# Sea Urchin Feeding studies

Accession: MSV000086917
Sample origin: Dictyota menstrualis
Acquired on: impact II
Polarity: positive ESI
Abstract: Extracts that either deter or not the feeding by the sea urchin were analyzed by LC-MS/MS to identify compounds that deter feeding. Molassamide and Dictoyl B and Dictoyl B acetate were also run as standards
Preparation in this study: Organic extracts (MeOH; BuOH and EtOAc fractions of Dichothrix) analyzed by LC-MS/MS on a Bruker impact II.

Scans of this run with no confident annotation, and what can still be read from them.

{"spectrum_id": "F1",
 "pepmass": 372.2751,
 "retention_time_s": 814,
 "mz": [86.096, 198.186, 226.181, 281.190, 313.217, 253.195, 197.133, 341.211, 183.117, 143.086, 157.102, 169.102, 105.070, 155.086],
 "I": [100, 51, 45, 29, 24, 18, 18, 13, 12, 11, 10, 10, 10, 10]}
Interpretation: Fragments with one fitting formula: 143.086 C11H11+, 105.070 C8H9+, 86.096 C5H12N+. Formula candidates: C20H38NO5+, score 0.35.

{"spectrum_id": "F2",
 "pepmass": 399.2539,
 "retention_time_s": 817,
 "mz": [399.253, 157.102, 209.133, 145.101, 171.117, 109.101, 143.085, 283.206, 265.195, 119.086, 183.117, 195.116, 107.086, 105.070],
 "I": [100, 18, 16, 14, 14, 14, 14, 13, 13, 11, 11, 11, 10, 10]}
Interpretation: Tentative composition C25H35O4+. Estimated probability 0.79.
Peak formulas, by exact mass: 105.070 C8H9+ | 107.086 C8H11+ | 109.101 C8H13+ | 119.086 C9H11+ | 143.085 C11H11+ | 195.116 C15H15+ | 209.133 C16H17+ | 265.195 C20H25+ | 283.206 C20H27O+ | 399.253 C25H35O4+ (precursor)

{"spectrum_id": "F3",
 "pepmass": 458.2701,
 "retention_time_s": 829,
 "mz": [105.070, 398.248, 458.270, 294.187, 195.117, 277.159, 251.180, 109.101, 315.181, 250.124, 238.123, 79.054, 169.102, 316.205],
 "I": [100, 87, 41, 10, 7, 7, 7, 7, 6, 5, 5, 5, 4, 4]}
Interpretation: Mass differences fit C2H4O2 to 398.248. Fragments with one fitting formula: 109.101 C8H13+, 105.070 C8H9+.

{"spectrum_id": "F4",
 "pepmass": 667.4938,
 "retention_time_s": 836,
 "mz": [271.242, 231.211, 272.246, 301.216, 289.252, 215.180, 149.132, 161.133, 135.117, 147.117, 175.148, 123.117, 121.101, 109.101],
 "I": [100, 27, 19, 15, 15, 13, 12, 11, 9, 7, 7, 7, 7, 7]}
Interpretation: Likely formula C42H66O6 ([M+H]+, ion C42H67O6+). Likely class: Prenol lipids. Estimated probability 0.84.
Peak formulas, by exact mass: 109.101 C8H13+ | 123.117 C9H15+ | 135.117 C10H15+ | 149.132 C11H17+ | 161.133 C12H17+ | 175.148 C13H19+ | 215.180 C16H23+ | 231.211 C17H27+ | 271.242 C20H31+ | 289.252 C20H33O+ | 301.216 C20H29O2+

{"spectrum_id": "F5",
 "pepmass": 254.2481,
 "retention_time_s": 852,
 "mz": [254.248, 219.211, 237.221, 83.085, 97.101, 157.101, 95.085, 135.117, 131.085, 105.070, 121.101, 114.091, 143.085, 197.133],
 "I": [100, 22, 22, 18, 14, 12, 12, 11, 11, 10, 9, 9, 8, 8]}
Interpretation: Likely the lipid FA 16:1 amide (C16H31NO, [M+H]+). Estimated probability 0.72.
Peak formulas, by exact mass: 83.085 C6H11+ | 95.085 C7H11+ | 97.101 C7H13+ | 105.070 C8H9+ | 114.091 C6H12NO+ | 135.117 C10H15+ | 219.211 C16H27+ (loss of H2O + NH3) | 237.221 C16H29O+ (loss of NH3) | 254.248 C16H32NO+ (precursor)

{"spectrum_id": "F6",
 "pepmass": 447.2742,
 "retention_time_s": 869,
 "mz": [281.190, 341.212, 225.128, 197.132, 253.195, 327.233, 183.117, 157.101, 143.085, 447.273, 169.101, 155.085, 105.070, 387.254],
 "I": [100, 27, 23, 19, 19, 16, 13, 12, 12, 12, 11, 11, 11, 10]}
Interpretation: Likely formula C26H38O6 ([M+H]+, ion C26H39O6+). Estimated probability 0.76.
Peak formulas, by exact mass: 105.070 C8H9+ | 143.085 C11H11+ | 155.085 C12H11+ | 197.132 C15H17+ | 225.128 C16H17O+ | 253.195 C19H25+ | 281.190 C20H25O+ | 327.233 C22H31O2+ | 341.212 C22H29O3+ | 447.273 C26H39O6+ (precursor)

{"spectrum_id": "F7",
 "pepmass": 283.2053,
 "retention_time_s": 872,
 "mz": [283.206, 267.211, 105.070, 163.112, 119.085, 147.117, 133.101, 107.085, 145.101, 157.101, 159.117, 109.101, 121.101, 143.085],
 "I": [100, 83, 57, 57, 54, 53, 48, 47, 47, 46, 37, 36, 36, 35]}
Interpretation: The ion is C20H27O+. Estimated probability 1.00.
Peak formulas, by exact mass: 105.070 C8H9+ | 107.085 C8H11+ | 109.101 C8H13+ | 119.085 C9H11+ | 143.085 C11H11+ | 163.112 C11H15O+ | 283.206 C20H27O+ (precursor)

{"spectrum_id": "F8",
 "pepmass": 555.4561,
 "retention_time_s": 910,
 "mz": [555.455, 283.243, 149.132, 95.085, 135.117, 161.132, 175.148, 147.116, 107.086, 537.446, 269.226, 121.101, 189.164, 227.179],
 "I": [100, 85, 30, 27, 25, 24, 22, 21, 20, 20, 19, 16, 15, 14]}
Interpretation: Tentative composition C40H59O+. Estimated probability 0.70.
Peak formulas, by exact mass: 95.085 C7H11+ | 107.086 C8H11+ | 135.117 C10H15+ | 149.132 C11H17+ | 161.132 C12H17+ | 175.148 C13H19+ | 189.164 C14H21+ | 227.179 C17H23+ | 269.226 C20H29+ | 283.243 C21H31+ | 537.446 C40H57+ (loss of H2O) | 555.455 C40H59O+ (precursor)

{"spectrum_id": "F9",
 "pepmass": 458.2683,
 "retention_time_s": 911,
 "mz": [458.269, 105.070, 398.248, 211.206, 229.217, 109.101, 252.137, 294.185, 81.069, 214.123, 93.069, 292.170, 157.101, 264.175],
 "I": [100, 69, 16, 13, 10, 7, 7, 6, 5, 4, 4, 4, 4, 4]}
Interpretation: Tentative composition C30H36NO3+. Estimated probability 0.65.
Peak formulas, by exact mass: 81.069 C6H9+ | 93.069 C7H9+ | 105.070 C8H9+ | 109.101 C8H13+ | 211.206 C14H27O+ | 214.123 C14H16NO+ | 252.137 C17H18NO+ | 264.175 C19H22N+ | 292.170 C20H22NO+ | 294.185 C20H24NO+ | 398.248 C28H32NO+ (loss of C2H4O2) | 458.269 C30H36NO3+ (precursor)

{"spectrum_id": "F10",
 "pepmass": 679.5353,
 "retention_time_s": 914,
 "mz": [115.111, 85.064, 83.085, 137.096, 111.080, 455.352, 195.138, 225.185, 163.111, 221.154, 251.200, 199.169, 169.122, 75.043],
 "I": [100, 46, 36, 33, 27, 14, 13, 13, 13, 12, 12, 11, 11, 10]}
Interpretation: Likely formula C37H74O10 ([M+H]+, ion C37H75O10+). Estimated probability 0.78.
Candidates for C37H74O10 [M+H]+, with the chance of each: 44% 4,6,8,10,12,14,16,18,20,22-decamethoxyheptacos-1-ene, C=CCC(CC(CC(CC(CC(CC(CC(CC(CC(CC(CCCCC)OC)OC)OC)OC)OC)OC)OC)OC)OC)OC | 56% other
Peak formulas, by exact mass: 75.043 C3H7O2+ | 83.085 C6H11+ | 85.064 C5H9O+ | 111.080 C7H11O+ | 115.111 C7H15O+ | 137.096 C9H13O+ | 163.111 C11H15O+ | 169.122 C10H17O2+ | 195.138 C12H19O2+ | 199.169 C12H23O2+ | 221.154 C14H21O2+ | 225.185 C14H25O2+ | 251.200 C16H27O2+

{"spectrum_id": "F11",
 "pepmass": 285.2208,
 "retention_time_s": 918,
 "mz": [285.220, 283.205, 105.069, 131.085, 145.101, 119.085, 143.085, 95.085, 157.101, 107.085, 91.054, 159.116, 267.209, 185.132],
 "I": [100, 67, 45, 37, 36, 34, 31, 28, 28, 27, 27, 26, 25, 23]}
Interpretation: The ion is C20H29O+. Estimated probability 1.00.
Peak formulas, by exact mass: 91.054 C7H7+ | 95.085 C7H11+ | 105.069 C8H9+ | 107.085 C8H11+ | 119.085 C9H11+ | 143.085 C11H11+ | 267.209 C20H27+ (loss of H2O) | 285.220 C20H29O+ (precursor)

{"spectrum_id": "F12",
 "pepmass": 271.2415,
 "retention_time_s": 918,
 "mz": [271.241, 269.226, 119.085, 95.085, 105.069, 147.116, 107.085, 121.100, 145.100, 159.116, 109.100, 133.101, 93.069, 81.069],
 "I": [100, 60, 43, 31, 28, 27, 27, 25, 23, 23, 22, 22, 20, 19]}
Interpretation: The ion is C20H31+. Estimated probability 1.00.
Peak formulas, by exact mass: 81.069 C6H9+ | 93.069 C7H9+ | 95.085 C7H11+ | 105.069 C8H9+ | 107.085 C8H11+ | 109.100 C8H13+ | 119.085 C9H11+ | 271.241 C20H31+ (precursor)

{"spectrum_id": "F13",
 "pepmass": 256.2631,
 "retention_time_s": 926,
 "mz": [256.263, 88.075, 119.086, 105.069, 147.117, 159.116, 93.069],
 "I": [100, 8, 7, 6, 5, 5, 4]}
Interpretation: Likely formula C16H33NO ([M+H]+, ion C16H34NO+).

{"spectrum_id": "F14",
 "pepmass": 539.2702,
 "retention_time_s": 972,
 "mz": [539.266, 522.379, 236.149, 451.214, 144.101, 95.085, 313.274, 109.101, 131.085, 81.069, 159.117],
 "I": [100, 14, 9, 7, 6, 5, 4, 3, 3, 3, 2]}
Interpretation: Fragments with one fitting formula: 109.101 C8H13+, 95.085 C7H11+.

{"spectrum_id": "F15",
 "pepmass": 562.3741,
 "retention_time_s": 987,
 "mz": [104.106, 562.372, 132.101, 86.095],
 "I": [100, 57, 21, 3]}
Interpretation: [M+H]+ of C32H51NO7; probably LDGCC 22:6, CCC=CCC=CCC=CCC=CCC=CCC=CCCC(=O)OCC(O)COC(OCC[N+](C)(C)C)C(=O)[O-] or a near isomer. Estimated probability 0.85.
Candidates for C32H51NO7 [M+H]+, with the chance of each: 33% LDGCC 22:6, CCC=CCC=CCC=CCC=CCC=CCC=CCCC(=O)OCC(O)COC(OCC[N+](C)(C)C)C(=O)[O-] | 3% CCC=CCC=CCC=CCC=CCC=CCC=CCCC(=O)OC(CO)COC(OCC[N+](C)(C)C)C(=O)[O-] (in silico) | 64% other
Peak formulas, by exact mass: 104.106 C5H14NO+ | 132.101 C6H14NO2+ | 562.372 C32H52NO7+ (precursor)

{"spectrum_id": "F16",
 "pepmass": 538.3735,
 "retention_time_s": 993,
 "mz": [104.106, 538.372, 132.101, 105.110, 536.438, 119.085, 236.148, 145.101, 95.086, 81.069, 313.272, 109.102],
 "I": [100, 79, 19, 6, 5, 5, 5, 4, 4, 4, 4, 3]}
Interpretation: [M+H]+ of C30H51NO7; probably LDGCC 20:4, CCC=CCC=CCC=CCC=CCCCCCCC(=O)OCC(O)COC(OCC[N+](C)(C)C)C(=O)[O-] or a near isomer. Estimated probability 0.80.
Candidates for C30H51NO7 [M+H]+, with the chance of each: 35% LDGCC 20:4, CCC=CCC=CCC=CCC=CCCCCCCC(=O)OCC(O)COC(OCC[N+](C)(C)C)C(=O)[O-] | 65% other
Peak formulas, by exact mass: 81.069 C6H9+ | 95.086 C7H11+ | 104.106 C5H14NO+ | 119.085 C9H11+ | 132.101 C6H14NO2+ | 236.148 C10H22NO5+ | 313.272 C19H37O3+ | 538.372 C30H52NO7+ (precursor)

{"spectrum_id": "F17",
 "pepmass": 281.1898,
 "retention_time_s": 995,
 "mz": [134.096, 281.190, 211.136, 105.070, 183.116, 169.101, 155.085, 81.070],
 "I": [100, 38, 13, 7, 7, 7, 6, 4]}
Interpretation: Fragments with one fitting formula: 155.085 C12H11+, 105.070 C8H9+.

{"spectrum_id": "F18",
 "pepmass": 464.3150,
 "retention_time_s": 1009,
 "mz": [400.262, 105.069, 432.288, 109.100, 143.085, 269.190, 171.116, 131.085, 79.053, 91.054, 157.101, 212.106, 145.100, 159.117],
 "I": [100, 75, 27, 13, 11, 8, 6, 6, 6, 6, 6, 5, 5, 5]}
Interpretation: Likely formula C30H41NO3 ([M+H]+, ion C30H42NO3+). Estimated probability 0.71.
Peak formulas, by exact mass: 79.053 C6H7+ | 91.054 C7H7+ | 105.069 C8H9+ | 109.100 C8H13+ | 143.085 C11H11+ | 212.106 C14H14NO+ | 269.190 C19H25O+ | 400.262 C28H34NO+ (loss of C2H8O2) | 432.288 C29H38NO2+ (loss of CH4O)

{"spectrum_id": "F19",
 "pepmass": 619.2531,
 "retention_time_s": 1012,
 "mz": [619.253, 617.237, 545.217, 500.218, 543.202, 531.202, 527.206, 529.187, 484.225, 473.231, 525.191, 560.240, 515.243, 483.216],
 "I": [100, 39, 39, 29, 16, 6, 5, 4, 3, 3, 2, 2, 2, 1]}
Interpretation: Likely formula C36H34N4O6 ([M+H]+, ion C36H35N4O6+). Likely class: Tetrapyrroles and derivatives. Estimated probability 0.96.
Peak formulas, by exact mass: 500.218 C29H30N3O5+ | 525.191 C33H25N4O3+ (loss of C3H10O3) | 527.206 C33H27N4O3+ (loss of C3H8O3) | 529.187 C32H25N4O4+ (loss of C4H10O2) | 531.202 C32H27N4O4+ (loss of C4H8O2) | 543.202 C33H27N4O4+ (loss of C3H8O2) | 545.217 C33H29N4O4+ (loss of C3H6O2) | 619.253 C36H35N4O6+ (precursor)

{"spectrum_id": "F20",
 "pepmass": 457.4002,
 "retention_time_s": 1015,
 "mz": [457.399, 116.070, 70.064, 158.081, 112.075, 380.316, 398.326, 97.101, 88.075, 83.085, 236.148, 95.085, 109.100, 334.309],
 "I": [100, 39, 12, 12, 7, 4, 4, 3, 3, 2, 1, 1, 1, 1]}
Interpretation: Mass differences fit C3H9N to 398.326. Fragments with one fitting formula: 158.081 C7H12NO3+, 116.070 C5H10NO2+, 97.101 C7H13+, 88.075 C4H10NO+, 83.085 C6H11+.

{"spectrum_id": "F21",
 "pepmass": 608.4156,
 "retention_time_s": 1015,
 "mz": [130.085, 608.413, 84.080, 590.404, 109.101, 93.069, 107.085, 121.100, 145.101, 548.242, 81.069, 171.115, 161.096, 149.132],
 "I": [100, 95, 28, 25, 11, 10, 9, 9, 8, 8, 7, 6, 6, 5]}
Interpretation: Tentative composition C34H58NO8+. Estimated probability 0.76.
Peak formulas, by exact mass: 81.069 C6H9+ | 84.080 C5H10N+ | 93.069 C7H9+ | 107.085 C8H11+ | 109.101 C8H13+ | 130.085 C6H12NO2+ | 149.132 C11H17+ | 161.096 C11H13O+ | 590.404 C34H56NO7+ (loss of H2O) | 608.413 C34H58NO8+ (precursor)

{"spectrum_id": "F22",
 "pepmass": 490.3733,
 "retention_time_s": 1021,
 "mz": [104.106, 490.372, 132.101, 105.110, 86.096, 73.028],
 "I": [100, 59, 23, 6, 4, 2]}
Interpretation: Tentatively LDGCC 16:0, CCCCCCCCCCCCCCCC(=O)OCC(O)COC(OCC[N+](C)(C)C)C(=O)[O-] or a related isomer (C26H51NO7, [M+H]+). Estimated probability 0.54.
Candidates for C26H51NO7 [M+H]+, with the chance of each: 42% LDGCC 16:0, CCCCCCCCCCCCCCCC(=O)OCC(O)COC(OCC[N+](C)(C)C)C(=O)[O-] | 58% other
Peak formulas, by exact mass: 104.106 C5H14NO+ | 132.101 C6H14NO2+ | 490.372 C26H52NO7+ (precursor)

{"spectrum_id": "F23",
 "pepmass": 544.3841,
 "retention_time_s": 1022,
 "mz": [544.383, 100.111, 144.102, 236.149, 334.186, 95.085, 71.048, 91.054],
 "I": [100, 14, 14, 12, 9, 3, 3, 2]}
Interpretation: Formula candidates: C29H54NO8+, score 0.79. Assuming C29H54NO8+: peaks explained: 334.186 C15H28NO7+, 236.149 C10H22NO5+, 144.102 C7H14NO2+, 100.111 C6H14N+, 95.085 C7H11+, 91.054 C7H7+.

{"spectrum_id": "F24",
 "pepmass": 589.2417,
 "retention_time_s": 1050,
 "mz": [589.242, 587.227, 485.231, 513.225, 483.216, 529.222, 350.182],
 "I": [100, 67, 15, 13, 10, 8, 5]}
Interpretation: Tentative composition C35H33N4O5+.

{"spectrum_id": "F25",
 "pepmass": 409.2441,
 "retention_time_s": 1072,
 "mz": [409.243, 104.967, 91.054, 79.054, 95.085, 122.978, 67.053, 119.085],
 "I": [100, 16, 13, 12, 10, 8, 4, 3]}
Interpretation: Fragments with one fitting formula: 119.085 C9H11+, 95.085 C7H11+, 91.054 C7H7+, 79.054 C6H7+.

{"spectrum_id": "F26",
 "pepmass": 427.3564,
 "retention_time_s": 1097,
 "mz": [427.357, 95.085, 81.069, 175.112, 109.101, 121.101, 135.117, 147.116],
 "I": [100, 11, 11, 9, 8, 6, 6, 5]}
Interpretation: Likely formula C29H46O2 ([M+H]+, ion C29H47O2+). Estimated probability 0.87.
Peak formulas, by exact mass: 81.069 C6H9+ | 95.085 C7H11+ | 109.101 C8H13+ | 135.117 C10H15+ | 427.357 C29H47O2+ (precursor)

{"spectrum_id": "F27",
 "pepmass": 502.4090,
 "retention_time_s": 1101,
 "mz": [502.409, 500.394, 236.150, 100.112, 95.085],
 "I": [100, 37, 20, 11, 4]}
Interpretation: Tentative composition C28H56NO6+.

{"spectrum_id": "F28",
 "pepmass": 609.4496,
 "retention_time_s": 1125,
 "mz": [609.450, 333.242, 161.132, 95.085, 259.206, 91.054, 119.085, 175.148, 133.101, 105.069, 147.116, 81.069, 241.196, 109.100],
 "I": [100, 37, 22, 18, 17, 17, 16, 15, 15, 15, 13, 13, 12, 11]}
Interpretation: Tentative composition C39H61O5+.
Peak formulas, by exact mass: 81.069 C6H9+ | 91.054 C7H7+ | 95.085 C7H11+ | 105.069 C8H9+ | 109.100 C8H13+ | 119.085 C9H11+ | 161.132 C12H17+ | 175.148 C13H19+ | 259.206 C18H27O+ | 333.242 C21H33O3+ | 609.450 C39H61O5+ (precursor)

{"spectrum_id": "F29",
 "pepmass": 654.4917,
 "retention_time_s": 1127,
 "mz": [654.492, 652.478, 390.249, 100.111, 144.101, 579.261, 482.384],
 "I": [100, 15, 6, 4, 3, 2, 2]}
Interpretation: Fragments with one fitting formula: 100.111 C6H14N+. Formula candidates: C37H68NO8+, score 0.38.
